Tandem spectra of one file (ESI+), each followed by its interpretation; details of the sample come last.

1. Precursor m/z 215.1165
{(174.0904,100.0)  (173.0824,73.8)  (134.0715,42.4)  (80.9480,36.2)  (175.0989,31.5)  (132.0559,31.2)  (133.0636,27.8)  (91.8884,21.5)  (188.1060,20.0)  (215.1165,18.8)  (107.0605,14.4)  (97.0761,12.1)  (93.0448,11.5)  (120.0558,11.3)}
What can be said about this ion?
Neutral losses: HCN to 188.1060. Low-mass fragments fit 173.0824 C9H9N4+, 107.0605 C6H7N2+, 97.0761 C5H9N2+, 93.0448 C5H5N2+. No formula scored well. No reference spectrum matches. Retention time: 456 s.

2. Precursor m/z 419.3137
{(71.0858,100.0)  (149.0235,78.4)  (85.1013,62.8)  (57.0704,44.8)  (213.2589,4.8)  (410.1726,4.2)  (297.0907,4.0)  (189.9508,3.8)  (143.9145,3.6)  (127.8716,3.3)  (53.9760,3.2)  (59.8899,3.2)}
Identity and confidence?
Low-mass fragments fit 85.1013 C6H13+, 71.0858 C5H11+, 57.0704 C4H9+. Candidate ion formulas, none certain: C24H44NaO4+, score 0.11. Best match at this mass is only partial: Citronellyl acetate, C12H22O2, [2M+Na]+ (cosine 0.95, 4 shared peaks). Retention time: 461 s.

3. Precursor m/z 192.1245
{(149.0824,100.0)(C7H9N4+ (C2H5N lost))  (146.0966,90.2)  (192.1247,64.8)(C9H14N5+ precursor)  (151.0980,49.9)(C7H11N4+ (C2H3N lost))  (67.0294,39.2)(C3H3N2+)  (110.0714,35.2)(C5H8N3+ (C4H6N2 lost))  (150.1025,30.7)(C8H12N3+ (CH2N2 lost))  (150.0860,30.2)  (109.0761,24.9)(C6H9N2+ (C3H5N3 lost))  (68.0498,24.1)(C4H6N+)  (112.0873,22.9)(C5H10N3+ (C4H4N2 lost))  (120.0811,22.9)  (175.0983,22.4)(C9H11N4+ (NH3 lost))  (83.0607,22.2)(C4H7N2+)}
Which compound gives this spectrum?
Tentative composition C9H14N5+. Retention time: 461 s.

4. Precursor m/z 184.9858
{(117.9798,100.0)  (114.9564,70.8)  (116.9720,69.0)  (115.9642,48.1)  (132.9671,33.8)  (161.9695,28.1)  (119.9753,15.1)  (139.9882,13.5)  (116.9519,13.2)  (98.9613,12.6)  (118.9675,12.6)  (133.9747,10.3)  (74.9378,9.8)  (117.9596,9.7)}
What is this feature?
Reads as inorganic or metal-containing ion. This scan alone may not settle the call. Retention time: 462 s.

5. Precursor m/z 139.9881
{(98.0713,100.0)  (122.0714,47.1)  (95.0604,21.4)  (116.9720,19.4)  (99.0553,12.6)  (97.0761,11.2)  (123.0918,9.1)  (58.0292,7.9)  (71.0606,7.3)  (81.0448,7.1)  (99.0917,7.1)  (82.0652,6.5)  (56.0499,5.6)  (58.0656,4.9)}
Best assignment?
No formula scored well. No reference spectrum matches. Retention time: 463 s.

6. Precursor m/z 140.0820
{(98.0713,100.0)(C4H8N3+ (C2H2O lost))  (122.0714,43.9)(C6H8N3+ (H2O lost))  (140.0822,28.2)(C6H10N3O+ precursor)  (95.0604,27.8)(C5H7N2+ (CH3NO lost))  (116.9720,18.5)  (99.0553,13.2)(C4H7N2O+ (C2H3N lost))  (123.0918,12.4)  (100.0505,11.7)(C3H6N3O+ (C3H4 lost))  (97.0761,10.7)(C5H9N2+ (HNCO lost))  (99.0917,10.2)  (82.0653,8.6)(C5H8N+ (CH2N2O lost))  (56.0500,8.6)(C3H6N+ (C3H4N2O lost))  (71.0607,7.9)(C3H7N2+ (C3H3NO lost))  (58.0292,7.6)(C2H4NO+ (C4H6N2 lost))}
Best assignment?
Likely formula C6H9N3O ([M+H]+, ion C6H10N3O+). Retention time: 467 s.

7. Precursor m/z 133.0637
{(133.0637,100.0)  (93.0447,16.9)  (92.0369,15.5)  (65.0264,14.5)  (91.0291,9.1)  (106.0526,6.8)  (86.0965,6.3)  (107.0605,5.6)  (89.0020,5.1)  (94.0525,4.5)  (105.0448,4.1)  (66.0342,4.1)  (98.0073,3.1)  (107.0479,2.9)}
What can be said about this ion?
Neutral losses: HCN to 106.0526. Low-mass fragments fit 105.0448 C6H5N2+, 93.0447 C5H5N2+, 91.0291 C5H3N2+, 86.0965 C5H12N+, 66.0342 C4H4N+. Commonly read as 86.0965 (leucine or isoleucine immonium), though other structures fit. No formula scored well. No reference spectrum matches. Retention time: 469 s.

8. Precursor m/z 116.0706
{(70.0654,100.0)(C4H8N+ pyrrolinium (proline/pyrrolidine immonium))  (72.0810,31.7)(C4H10N+ (CO2 lost))  (73.0763,23.6)  (116.0707,11.7)(C5H10NO2+ precursor)  (56.0500,11.6)(C3H6N+ (C2H4O2 lost))  (58.0656,11.4)(C3H8N+ (C2H2O2 lost))  (75.0105,8.7)  (98.0965,7.4)  (75.0556,7.0)  (59.0608,6.2)  (87.0917,4.7)  (55.0547,4.6)(C4H7+ (CH3NO2 lost))  (74.0602,4.5)(C3H8NO+ (C2H2O lost))  (67.0295,4.4)}
Identity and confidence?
Likely Proline, O=C(O)C1CCCN1 (C5H9NO2, [M+H]+). Retention time: 469 s.
Candidates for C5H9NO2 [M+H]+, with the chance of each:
Proline, O=C(O)C1CCCN1 (71%)
2-(prop-1-enylamino)acetic acid, CC=CNCC(=O)O (5%)
none of these (24%)

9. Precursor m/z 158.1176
{(112.1122,100.0)(C7H14N+ (CH2O2 lost))  (86.0965,45.2)(C5H12N+ (C3H4O2 lost))  (56.0500,31.0)(C3H6N+)  (102.0550,27.3)(C4H8NO2+ (C4H8 lost))  (66.0342,26.9)(C4H4N+ (C4H12O2 lost))  (138.0665,24.8)  (120.0558,23.1)  (118.0401,18.7)  (158.1176,18.4)(C8H16NO2+ precursor)  (133.0637,18.2)  (136.0509,17.8)  (67.0294,13.4)  (77.0136,12.2)  (69.0702,9.6)(C5H9+ (C3H7NO2 lost))}
Which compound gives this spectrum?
Likely formula C8H15NO2 ([M+H]+, ion C8H16NO2+). Retention time: 473 s.
Candidates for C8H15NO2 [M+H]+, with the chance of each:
2-methyl-4-(2-methylpropyl)-1,3-oxazolidin-5-one, CC(C)CC1NC(C)OC1=O (19%)
none of these (81%)

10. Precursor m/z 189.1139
{(149.0823,100.0)(C7H9N4+ (C3H4 lost))  (67.0294,81.6)(C3H3N2+)  (107.0605,55.6)(C6H7N2+ (C4H6N2 lost))  (148.0872,52.0)(C8H10N3+ (C2H3N lost))  (189.1139,17.7)(C10H13N4+ precursor)  (66.0342,10.8)(C4H4N+)  (85.0397,8.8)  (80.0497,7.9)(C5H6N+)  (106.0527,7.6)  (108.0557,6.2)(C5H6N3+ (C5H7N lost))  (124.0872,6.2)(C6H10N3+ (C4H3N lost))  (147.0667,6.0)(C7H7N4+ (C3H6 lost))  (173.0825,5.0)(C9H9N4+ (CH4 lost))  (147.0793,4.9)}
What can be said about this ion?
Tentative composition C10H13N4+. This scan alone may not settle the call. Retention time: 474 s.

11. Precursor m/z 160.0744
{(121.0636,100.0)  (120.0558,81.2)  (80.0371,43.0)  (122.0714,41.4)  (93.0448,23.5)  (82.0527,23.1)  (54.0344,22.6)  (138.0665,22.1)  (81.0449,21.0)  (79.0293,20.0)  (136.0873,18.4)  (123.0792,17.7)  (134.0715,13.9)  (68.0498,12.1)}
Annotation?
Low-mass fragments fit 120.0558 C6H6N3+, 93.0448 C5H5N2+, 68.0498 C4H6N+, 54.0344 C3H4N+. No formula scored well. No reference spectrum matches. Retention time: 476 s.

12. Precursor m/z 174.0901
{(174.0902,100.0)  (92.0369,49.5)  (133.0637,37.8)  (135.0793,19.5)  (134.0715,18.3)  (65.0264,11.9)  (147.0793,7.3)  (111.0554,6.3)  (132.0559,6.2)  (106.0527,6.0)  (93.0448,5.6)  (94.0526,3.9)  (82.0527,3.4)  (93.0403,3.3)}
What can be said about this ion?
Neutral losses: HCN to 147.0793. Low-mass fragments fit 134.0715 C7H8N3+, 132.0559 C7H6N3+. No formula scored well. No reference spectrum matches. Retention time: 478 s.

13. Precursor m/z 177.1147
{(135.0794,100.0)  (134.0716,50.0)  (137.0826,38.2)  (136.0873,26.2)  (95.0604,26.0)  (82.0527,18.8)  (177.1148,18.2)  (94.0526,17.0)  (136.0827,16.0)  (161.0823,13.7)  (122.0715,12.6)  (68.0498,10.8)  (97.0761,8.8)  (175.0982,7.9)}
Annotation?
Low-mass fragments fit 161.0823 C8H9N4+, 137.0826 C6H9N4+, 136.0873 C7H10N3+, 134.0716 C7H8N3+, 122.0715 C6H8N3+, 97.0761 C5H9N2+, 95.0604 C5H7N2+, 68.0498 C4H6N+. No formula scored well. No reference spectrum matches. Retention time: 479 s.

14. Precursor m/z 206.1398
{(137.0825,100.0)(C6H9N4+ (C4H7N lost))  (179.0928,42.4)  (95.0603,36.0)(C5H7N2+)  (165.1137,33.2)(C8H13N4+ (C2H3N lost))  (163.0979,32.3)(C8H11N4+ (C2H5N lost))  (161.0823,29.7)(C8H9N4+ (C2H7N lost))  (164.0933,28.4)(C7H10N5+ (C3H6 lost))  (115.9643,27.7)  (206.1404,27.5)(C10H16N5+ precursor)  (124.0872,27.2)(C6H10N3+ (C4H6N2 lost))  (148.0870,26.2)(C8H10N3+ (C2H6N2 lost))  (122.0715,23.0)(C6H8N3+ (C4H8N2 lost))  (189.1137,22.2)(C10H13N4+ (NH3 lost))  (165.0772,21.9)}
What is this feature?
Tentative composition C10H16N5+. Retention time: 480 s.

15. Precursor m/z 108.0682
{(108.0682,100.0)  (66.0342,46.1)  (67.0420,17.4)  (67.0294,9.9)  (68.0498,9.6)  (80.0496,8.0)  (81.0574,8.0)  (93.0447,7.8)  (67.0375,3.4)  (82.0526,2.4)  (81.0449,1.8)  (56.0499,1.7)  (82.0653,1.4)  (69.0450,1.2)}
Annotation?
Neutral losses: HCN to 81.0574. Low-mass fragments fit 93.0447 C5H5N2+, 80.0496 C5H6N+, 68.0498 C4H6N+, 67.0294 C3H3N2+, 66.0342 C4H4N+. No formula scored well. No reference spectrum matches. Retention time: 481 s.

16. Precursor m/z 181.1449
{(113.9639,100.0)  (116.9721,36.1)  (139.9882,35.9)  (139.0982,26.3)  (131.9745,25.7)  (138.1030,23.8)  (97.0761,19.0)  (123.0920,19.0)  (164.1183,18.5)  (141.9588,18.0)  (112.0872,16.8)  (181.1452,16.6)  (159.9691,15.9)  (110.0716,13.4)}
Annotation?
Tentative composition C9H17N4+. Another ion of the same compound would help confirm this. Some main peaks are unassigned, so the spectrum may be mixed. Retention time: 482 s.

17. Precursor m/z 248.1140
{(161.0822,100.0)(C8H9N4+ (C3H5NO2 lost))  (179.0930,64.7)(C8H11N4O+ (C3H3NO lost))  (137.0826,52.2)(C6H9N4+)  (220.1193,26.6)(C10H14N5O+ (CO lost))  (162.0856,11.2)  (207.0879,10.4)(C9H11N4O2+ (C2H3N lost))  (124.0873,8.4)(C6H10N3+)  (165.0771,7.7)(C7H9N4O+ (C4H5NO lost))  (95.0605,6.3)(C5H7N2+)  (202.1095,6.0)(C10H12N5+ (CH2O2 lost))  (180.0966,5.8)  (120.0559,5.7)(C6H6N3+)  (167.9939,5.6)  (205.1200,5.3)}
Identity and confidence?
Tentative composition C11H14N5O2+. Retention time: 483 s.

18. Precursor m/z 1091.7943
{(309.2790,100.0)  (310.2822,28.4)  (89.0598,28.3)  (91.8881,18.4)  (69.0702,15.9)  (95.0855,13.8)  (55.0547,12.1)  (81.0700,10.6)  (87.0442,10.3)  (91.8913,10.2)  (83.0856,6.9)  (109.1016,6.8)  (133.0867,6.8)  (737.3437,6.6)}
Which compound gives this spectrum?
Low-mass fragments fit 109.1016 C8H13+, 95.0855 C7H11+, 89.0598 C4H9O2+, 87.0442 C4H7O2+, 83.0856 C6H11+, 81.0700 C6H9+, 69.0702 C5H9+, 55.0547 C4H7+. Commonly read as 89.0598 (polyethylene glycol unit), though other structures fit. No formula scored well. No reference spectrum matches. Retention time: 488 s.

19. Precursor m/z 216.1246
{(175.0985,100.0)(C9H11N4+ (C2H3N lost))  (134.0716,98.2)(C7H8N3+ (C4H6N2 lost))  (174.0906,97.9)(C9H10N4+•)  (216.1244,77.0)(C11H14N5+ precursor)  (173.0824,52.2)(C9H9N4+ (C2H5N lost))  (176.0934,48.1)(C8H10N5+ (C3H4 lost))  (135.0667,36.9)(C6H7N4+ (C5H7N lost))  (97.0761,34.9)(C5H9N2+)  (133.0638,29.9)(C7H7N3+•)  (136.0874,28.9)(C7H10N3+ (C4H4N2 lost))  (122.0715,28.4)(C6H8N3+ (C5H6N2 lost))  (80.9480,27.4)  (81.0449,24.5)(C4H5N2+)  (200.0934,23.7)(C10H10N5+ (CH4 lost))}
Which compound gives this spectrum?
Tentative composition C11H14N5+. The call may need more than this one scan. Retention time: 489 s.

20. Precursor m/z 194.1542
{(135.1171,100.0)(C10H15+ (C2H5NO lost))  (194.1544,94.8)(C12H20NO+ precursor)  (135.0443,49.9)  (60.0449,27.4)(C2H6NO+)  (136.0873,27.4)  (93.0700,27.2)(C7H9+)  (111.0919,18.8)  (89.0598,18.4)  (58.0656,18.1)(C3H8N+)  (152.1435,15.5)(C10H18N+ (C2H2O lost))  (112.0870,14.5)  (110.0715,13.7)  (107.0856,12.9)(C8H11+ (C4H9NO lost))  (83.0606,12.3)}
What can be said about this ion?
The ion is C12H20NO+. This scan alone may not settle the call. Retention time: 490 s.

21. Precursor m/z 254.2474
{(254.2476,100.0)(C16H32NO+ precursor)  (212.2373,61.3)(C14H30N+ (C2H2O lost))  (69.0702,42.8)(C5H9+)  (83.0856,36.3)(C6H11+)  (97.1013,28.2)(C7H13+)  (60.0449,22.3)(C2H6NO+)  (111.1171,20.3)(C8H15+)  (55.0548,17.9)(C4H7+)  (57.0704,16.5)(C4H9+)  (213.2408,14.6)  (89.0598,9.0)  (214.1089,8.7)  (125.1330,7.2)(C9H17+)  (173.0824,5.9)}
What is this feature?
Likely formula C16H31NO ([M+H]+, ion C16H32NO+). Retention time: 492 s.

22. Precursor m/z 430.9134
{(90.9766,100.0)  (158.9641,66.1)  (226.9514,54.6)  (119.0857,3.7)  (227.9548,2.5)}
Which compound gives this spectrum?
Probably not a sample metabolite as such: salt cluster ion, C6H6O12Na7+. Retention time: 493 s.

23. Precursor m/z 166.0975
{(124.0871,100.0)(C6H10N3+ (C2H2O lost))  (125.0824,55.2)  (166.0976,32.0)(C8H12N3O+ precursor)  (120.0809,16.8)  (148.0871,13.8)(C8H10N3+ (H2O lost))  (83.0605,11.1)(C4H7N2+ (C4H5NO lost))  (107.0604,9.7)(C6H7N2+ (C2H5NO lost))  (125.0713,9.6)(C6H9N2O+ (C2H3N lost))  (125.0904,7.2)  (109.0761,5.8)(C6H9N2+ (C2H3NO lost))  (122.0715,5.2)(C6H8N3+ (C2H4O lost))  (150.1028,4.9)  (59.0608,3.7)  (125.1074,3.3)}
Which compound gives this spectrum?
Likely formula C8H11N3O ([M+H]+, ion C8H12N3O+). Retention time: 493 s.
Candidates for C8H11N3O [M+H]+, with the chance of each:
N-(2,5-dimethylpyrimidin-4-yl)acetamide, CC(=O)Nc1nc(C)ncc1C (in silico) (9%)
CC(=O)Nc1cnc(C)nc1C (in silico) (4%)
CC(=O)Nc1nc(C)cnc1C (in silico) (4%)
none of these (83%)

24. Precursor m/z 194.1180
{(194.1180,100.0)(C11H16NO2+ precursor)  (135.1171,53.8)(C10H15+ (CHNO2 lost))  (135.0443,52.6)(C8H7O2+ (C3H9N lost))  (93.0699,14.7)(C7H9+)  (58.0656,14.0)(C3H8N+)  (89.0598,12.9)  (152.1434,11.1)  (60.0448,10.5)(C2H6NO+)  (107.0855,7.5)(C8H11+ (C3H5NO2 lost))  (136.0872,7.3)  (110.0715,6.0)  (136.1205,4.8)  (153.1138,4.5)  (112.0870,4.4)}
Identity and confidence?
Tentative composition C11H16NO2+. This scan alone may not settle the call. Retention time: 494 s.
Candidates, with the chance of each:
(3-carboxyphenyl)methyl-trimethylazanium, C[N+](C)(C)Cc1cccc(C(=O)O)c1 as [M]+ (24%)
(4-carboxyphenyl)methyl-trimethylazanium, C[N+](C)(C)Cc1ccc(C(=O)O)cc1 as [M]+ (13%)
1,3-Benzodioxolylbutanamine, CCC(N)Cc1ccc2c(c1)OCO2 as [M+H]+ (5%)
none of these (58%)

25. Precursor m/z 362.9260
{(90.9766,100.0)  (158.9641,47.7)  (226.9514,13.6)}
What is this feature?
Probably not a sample metabolite as such: salt cluster ion, C5H5O10Na6+. Retention time: 494 s.

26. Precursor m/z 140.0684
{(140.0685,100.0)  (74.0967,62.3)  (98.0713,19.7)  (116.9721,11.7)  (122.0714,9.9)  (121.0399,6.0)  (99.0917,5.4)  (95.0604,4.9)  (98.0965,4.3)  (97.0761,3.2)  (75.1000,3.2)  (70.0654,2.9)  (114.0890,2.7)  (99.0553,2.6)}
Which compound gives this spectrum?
Low-mass fragments fit 98.0713 C4H8N3+, 95.0604 C5H7N2+. No formula scored well. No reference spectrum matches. Retention time: 494 s.

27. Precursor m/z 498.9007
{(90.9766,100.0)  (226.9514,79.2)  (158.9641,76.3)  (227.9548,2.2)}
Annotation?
Probably not a sample metabolite as such: salt cluster ion, C7H3O10F6Na6+. Retention time: 495 s.

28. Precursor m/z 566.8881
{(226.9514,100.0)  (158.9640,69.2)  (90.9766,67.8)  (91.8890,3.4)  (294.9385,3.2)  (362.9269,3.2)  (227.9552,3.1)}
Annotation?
Reads as inorganic or metal-containing ion. Retention time: 495 s.

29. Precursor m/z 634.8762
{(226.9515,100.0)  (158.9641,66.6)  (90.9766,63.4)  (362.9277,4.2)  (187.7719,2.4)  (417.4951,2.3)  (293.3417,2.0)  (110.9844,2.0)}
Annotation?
Reads as inorganic or metal-containing ion. Retention time: 495 s.

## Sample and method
Organism or sample type: Prevotella buccae
Instrument: Q Exactive
Preparation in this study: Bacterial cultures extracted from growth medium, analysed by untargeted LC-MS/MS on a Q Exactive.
Sample metadata: time: 72 h; material: bacterial culture; treatment: bile acids added; strain: G000184945 | Segatella buccae A021
Data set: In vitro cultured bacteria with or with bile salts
Tags: Bile acids, Mono-culture
